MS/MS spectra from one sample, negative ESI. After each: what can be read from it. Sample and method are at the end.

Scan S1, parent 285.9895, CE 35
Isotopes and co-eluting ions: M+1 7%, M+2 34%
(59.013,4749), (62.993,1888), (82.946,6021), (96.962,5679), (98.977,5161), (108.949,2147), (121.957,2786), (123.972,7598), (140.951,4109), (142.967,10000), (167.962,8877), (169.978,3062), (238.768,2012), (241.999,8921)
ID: Likely inorganic or metal-containing ion. RT 9.9 min.

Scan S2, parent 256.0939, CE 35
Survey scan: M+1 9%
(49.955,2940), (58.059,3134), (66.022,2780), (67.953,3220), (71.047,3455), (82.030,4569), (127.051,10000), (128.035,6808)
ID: Tentative composition C10H14N3O5-. Class: Carboxylic acids and derivatives. RT 9.2 min.
Peak formulas, by exact mass: 128.035: C5H6NO3-; 127.051: C5H7N2O2-; 82.030: C4H4NO-; 66.022: C3H2N2-•

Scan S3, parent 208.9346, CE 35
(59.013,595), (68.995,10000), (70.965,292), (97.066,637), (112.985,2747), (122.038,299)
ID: No confident match or formula. RT 14.7 min.

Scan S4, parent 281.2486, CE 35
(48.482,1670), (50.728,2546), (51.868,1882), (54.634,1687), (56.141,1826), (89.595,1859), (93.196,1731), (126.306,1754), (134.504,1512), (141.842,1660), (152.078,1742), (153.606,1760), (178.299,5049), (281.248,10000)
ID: Tentative composition C18H33O2-. This scan alone may not settle the call. Some main peaks are unassigned, so the spectrum may be mixed. RT 15.0 min.

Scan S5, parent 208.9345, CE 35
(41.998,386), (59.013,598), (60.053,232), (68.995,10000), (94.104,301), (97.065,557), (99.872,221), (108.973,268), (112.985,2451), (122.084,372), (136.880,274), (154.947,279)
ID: No annotation. RT 14.2 min.

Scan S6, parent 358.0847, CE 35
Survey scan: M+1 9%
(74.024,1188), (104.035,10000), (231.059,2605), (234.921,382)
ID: Small ions: 104.035 C3H6NO3-, 74.024 C2H4NO2-. RT 8.6 min.

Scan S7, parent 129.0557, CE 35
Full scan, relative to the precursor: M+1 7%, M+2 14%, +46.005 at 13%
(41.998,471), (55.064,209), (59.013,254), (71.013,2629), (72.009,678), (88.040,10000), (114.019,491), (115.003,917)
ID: Ion formula C6H9O3-; adduct and structure open. Some main peaks are unassigned, so the spectrum may be mixed. RT 9.2 min.

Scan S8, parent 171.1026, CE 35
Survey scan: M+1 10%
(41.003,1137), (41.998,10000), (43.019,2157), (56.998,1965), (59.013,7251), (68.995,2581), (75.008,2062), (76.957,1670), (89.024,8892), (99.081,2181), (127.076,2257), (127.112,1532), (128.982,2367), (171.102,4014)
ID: Ion formula C9H15O3-; adduct and structure open. RT 14.9 min.
Peak formulas, by exact mass: 171.102: precursor; 127.112: C8H15O-; 127.076: C7H11O2-; 99.081: C6H11O-; 89.024: C3H5O3-; 75.008: C2H3O3-; 59.013: C2H3O2-; 56.998: C2HO2-; 43.019: C2H3O-; 41.003: C2HO-

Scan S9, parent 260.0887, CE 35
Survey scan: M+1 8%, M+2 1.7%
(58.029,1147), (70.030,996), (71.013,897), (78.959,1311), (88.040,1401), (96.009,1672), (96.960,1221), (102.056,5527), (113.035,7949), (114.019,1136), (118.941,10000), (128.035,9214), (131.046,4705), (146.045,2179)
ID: Ion formula C9H14N3O6-; adduct and structure open. Class: Carboxylic acids and derivatives. RT 9.3 min.
Peak formulas, by exact mass: 146.045: C5H8NO4-; 131.046: C4H7N2O3-; 128.035: C5H6NO3-; 114.019: C4H4NO3-; 113.035: C4H5N2O2-; 102.056: C4H8NO2-; 96.009: C4H2NO2-; 88.040: C3H6NO2-; 71.013: C3H3O2-; 70.030: C3H4NO-; 58.029: C2H4NO-

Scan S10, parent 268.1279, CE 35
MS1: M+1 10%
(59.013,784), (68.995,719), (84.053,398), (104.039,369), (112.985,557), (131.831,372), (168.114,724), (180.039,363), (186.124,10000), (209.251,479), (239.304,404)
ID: Small ions: 168.114 C8H14N3O-, 59.013 C2H3O2-. RT 9.1 min.

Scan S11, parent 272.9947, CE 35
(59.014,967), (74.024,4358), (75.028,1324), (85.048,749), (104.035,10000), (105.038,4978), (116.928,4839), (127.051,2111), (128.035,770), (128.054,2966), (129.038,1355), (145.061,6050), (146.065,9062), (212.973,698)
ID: Small ions: 59.014 C2H3O2-. The spectrum may be mixed. RT 8.6 min.

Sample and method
Organism: Homo sapiens
MS platform: Thermo Orbitrap Fusion Lumos Tribrid
Preparation in this study: Bone marrow serum, untargeted LC-MS on Orbitrap Fusion Lumos, HILIC and reversed-phase columns, positive and negative ionisation.
Treatment: CD19 CAR T cell therapy
Clinical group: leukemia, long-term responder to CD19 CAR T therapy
Method: HILIC negative
Time: day 28 after CAR T infusion
Material: bone marrow serum
Study: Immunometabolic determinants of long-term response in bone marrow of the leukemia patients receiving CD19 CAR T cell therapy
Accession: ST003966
